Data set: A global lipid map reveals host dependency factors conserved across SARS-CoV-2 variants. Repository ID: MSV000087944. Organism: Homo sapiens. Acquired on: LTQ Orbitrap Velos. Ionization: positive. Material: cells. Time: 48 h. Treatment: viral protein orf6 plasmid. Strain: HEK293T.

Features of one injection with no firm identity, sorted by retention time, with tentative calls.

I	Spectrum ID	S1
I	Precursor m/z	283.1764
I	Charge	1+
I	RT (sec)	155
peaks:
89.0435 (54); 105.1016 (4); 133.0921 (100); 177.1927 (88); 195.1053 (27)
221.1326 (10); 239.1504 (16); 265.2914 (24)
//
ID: Ion formula probably C12H27O7+. A better scan would help confirm this. Some main peaks are unassigned, so the spectrum may be mixed.

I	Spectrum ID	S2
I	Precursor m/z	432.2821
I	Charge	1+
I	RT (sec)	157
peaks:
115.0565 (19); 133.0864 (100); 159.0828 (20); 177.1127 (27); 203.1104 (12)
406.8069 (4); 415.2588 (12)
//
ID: Likely Nonaethylene glycol, OCCOCCOCCOCCOCCOCCOCCOCCOCCO (C18H38O10, [M+NH4]+). A better scan would help confirm this.
Possible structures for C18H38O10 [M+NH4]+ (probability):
Nonaethylene glycol, OCCOCCOCCOCCOCCOCCOCCOCCOCCO 0.73
something else 0.27
Peak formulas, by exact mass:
177.1127 = C8H17O4+
133.0864 = C6H13O3+

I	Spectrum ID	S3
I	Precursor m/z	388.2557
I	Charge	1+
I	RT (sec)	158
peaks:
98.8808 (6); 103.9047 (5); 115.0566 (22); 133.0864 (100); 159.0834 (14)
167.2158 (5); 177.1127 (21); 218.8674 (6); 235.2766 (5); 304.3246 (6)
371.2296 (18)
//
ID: Likely Octaethylene glycol, OCCOCCOCCOCCOCCOCCOCCOCCO (C16H34O9, [M+NH4]+). A better scan would help confirm this.
Possible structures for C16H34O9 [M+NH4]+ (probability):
Octaethylene glycol, OCCOCCOCCOCCOCCOCCOCCOCCO 0.72
something else 0.28
Peak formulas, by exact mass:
371.2296 = C16H35O9+ loss of NH3
177.1127 = C8H17O4+
133.0864 = C6H13O3+

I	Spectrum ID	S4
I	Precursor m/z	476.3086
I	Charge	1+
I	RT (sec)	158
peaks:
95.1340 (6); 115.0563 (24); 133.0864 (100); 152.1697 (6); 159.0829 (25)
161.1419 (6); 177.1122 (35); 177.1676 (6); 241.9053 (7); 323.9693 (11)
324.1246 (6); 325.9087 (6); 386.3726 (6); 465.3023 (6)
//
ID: Likely decaethylene glycol, OCCOCCOCCOCCOCCOCCOCCOCCOCCOCCO (C20H42O11, [M+NH4]+). A better scan would help confirm this.
Possible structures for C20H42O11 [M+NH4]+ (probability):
decaethylene glycol, OCCOCCOCCOCCOCCOCCOCCOCCOCCOCCO 0.72
something else 0.28
Peak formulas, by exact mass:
177.1122 = C8H17O4+
133.0864 = C6H13O3+

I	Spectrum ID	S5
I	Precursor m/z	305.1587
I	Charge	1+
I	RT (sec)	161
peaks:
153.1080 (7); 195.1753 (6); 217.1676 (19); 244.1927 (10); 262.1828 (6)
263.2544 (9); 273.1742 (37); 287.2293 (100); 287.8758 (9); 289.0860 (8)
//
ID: Ion formula probably C12H26NaO7+. This ion alone may not settle the call. Some main peaks are unassigned, so the spectrum may be mixed.

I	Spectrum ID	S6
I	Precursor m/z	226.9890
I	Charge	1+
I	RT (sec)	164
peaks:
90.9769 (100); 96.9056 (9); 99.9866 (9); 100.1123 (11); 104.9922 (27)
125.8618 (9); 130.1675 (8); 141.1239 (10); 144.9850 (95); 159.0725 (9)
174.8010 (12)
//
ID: Likely inorganic or metal-containing ion.

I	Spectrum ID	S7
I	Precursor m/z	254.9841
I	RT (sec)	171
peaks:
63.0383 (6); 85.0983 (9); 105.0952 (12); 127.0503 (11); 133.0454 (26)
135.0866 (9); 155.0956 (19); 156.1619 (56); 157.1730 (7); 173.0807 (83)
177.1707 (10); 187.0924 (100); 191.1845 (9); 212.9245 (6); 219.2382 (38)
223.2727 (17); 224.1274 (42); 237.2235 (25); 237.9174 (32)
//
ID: Reads as salt cluster ion (C5H7O6Na4+). A better scan would help confirm this.

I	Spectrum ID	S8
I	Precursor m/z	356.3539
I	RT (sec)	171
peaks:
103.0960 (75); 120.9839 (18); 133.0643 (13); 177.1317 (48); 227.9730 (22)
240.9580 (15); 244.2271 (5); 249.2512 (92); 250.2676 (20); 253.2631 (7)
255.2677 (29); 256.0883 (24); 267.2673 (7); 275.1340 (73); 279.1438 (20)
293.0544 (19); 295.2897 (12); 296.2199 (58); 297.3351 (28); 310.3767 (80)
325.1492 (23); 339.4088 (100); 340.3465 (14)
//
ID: Ion formula probably C22H46NO2+. A better scan would help confirm this. Some main peaks are unassigned, so the spectrum may be mixed.

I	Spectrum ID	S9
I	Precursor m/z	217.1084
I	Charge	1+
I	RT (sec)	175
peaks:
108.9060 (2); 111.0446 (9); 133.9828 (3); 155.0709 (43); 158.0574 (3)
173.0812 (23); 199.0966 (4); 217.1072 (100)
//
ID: Ion formula probably C10H17O5+. A better scan would help confirm this.
Possible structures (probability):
Lactone G (AA-DEG), O=C1CCCCC(=O)OCCOCCO1 as [M+H]+ 0.42
bis(2-hydroxyethyl) hexanedioate, O=C(CCCCC(=O)OCCO)OCCO as [M+H-H2O]+ 0.05
6-[2-(2-hydroxyethoxy)ethoxy]-6-oxohexanoic acid, O=C(O)CCCCC(=O)OCCOCCO as [M+H-H2O]+ 0.04
something else 0.49
Peak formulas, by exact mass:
217.1072 = C10H17O5+ precursor
199.0966 = C10H15O4+ loss of H2O
173.0812 = C8H13O4+ loss of C2H4O
155.0709 = C8H11O3+ loss of C2H6O2
111.0446 = C6H7O2+ loss of C4H10O3

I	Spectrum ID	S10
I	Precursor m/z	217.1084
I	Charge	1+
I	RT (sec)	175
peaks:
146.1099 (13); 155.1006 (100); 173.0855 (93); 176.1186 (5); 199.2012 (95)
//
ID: Ion formula probably C10H17O5+. A better scan would help confirm this. Some main peaks are unassigned, so the spectrum may be mixed.

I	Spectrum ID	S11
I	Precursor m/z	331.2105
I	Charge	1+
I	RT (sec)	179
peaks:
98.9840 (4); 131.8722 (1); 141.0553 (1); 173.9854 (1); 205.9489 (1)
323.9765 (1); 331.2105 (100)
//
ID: [M+Na]+ of C15H32O6; best candidate, uncertain: PPG (5), CC(O)COC(C)COC(C)COC(C)COC(C)CO. This ion alone may not settle the call.
Peak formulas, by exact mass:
331.2105 = C15H32NaO6+ precursor
141.0553 = C7H9O3+ loss of C8H23NaO3

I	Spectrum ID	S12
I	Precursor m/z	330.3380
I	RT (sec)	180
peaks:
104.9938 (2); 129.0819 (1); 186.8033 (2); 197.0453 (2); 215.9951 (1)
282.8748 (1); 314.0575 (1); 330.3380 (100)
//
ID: Ion formula probably C20H44NO2+.

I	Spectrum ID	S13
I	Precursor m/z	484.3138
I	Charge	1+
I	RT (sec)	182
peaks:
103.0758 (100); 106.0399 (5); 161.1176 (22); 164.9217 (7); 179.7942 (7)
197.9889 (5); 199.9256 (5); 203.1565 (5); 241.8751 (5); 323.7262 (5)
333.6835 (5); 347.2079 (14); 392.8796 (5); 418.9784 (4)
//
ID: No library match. Ranked ion formulas (unconfirmed): C22H46NO10+ (score 0.11, explains 38%). Low-mass fragments fit 161.1176 C8H17O3+, 103.0758 C5H11O2+.

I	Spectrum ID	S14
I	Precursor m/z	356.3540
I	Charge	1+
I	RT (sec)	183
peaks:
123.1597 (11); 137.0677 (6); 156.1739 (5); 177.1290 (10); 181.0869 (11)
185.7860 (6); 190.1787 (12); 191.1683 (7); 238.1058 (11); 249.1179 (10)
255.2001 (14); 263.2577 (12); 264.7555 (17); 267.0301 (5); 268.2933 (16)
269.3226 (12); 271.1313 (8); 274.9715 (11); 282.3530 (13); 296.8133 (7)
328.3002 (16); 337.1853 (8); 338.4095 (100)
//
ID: Ion formula probably C22H46NO2+. Some main peaks are unassigned, so the spectrum may be mixed.

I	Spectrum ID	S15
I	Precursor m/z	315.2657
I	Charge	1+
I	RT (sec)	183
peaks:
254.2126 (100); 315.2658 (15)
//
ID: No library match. Ranked ion formulas (unconfirmed): C17H35N2O3+ (score 0.27, explains 55%).

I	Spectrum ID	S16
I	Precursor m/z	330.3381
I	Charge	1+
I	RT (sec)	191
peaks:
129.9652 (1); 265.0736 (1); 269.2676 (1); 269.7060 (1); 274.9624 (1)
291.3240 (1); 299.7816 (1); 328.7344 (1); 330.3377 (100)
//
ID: Ion formula probably C20H44NO2+.

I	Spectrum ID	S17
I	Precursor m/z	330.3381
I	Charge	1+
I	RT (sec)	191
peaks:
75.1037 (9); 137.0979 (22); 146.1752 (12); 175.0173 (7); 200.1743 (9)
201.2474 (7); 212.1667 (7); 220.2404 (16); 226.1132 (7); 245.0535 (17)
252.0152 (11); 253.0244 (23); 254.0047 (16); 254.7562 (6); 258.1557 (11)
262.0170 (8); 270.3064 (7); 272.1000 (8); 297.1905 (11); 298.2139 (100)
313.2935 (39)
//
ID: Ion formula probably C20H44NO2+. Some main peaks are unassigned, so the spectrum may be mixed.

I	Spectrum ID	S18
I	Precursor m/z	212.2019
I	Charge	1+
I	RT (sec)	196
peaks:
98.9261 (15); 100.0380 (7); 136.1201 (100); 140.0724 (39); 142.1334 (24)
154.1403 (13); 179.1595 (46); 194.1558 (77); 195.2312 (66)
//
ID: Ion formula probably C13H26NO+. A better scan would help confirm this. Some main peaks are unassigned, so the spectrum may be mixed.

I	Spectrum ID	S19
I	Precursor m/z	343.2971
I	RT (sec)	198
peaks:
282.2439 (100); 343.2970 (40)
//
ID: Ion formula probably C19H39N2O3+.
Peak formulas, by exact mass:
343.2970 = C19H39N2O3+ precursor
282.2439 = C17H32NO2+ loss of C2H7NO
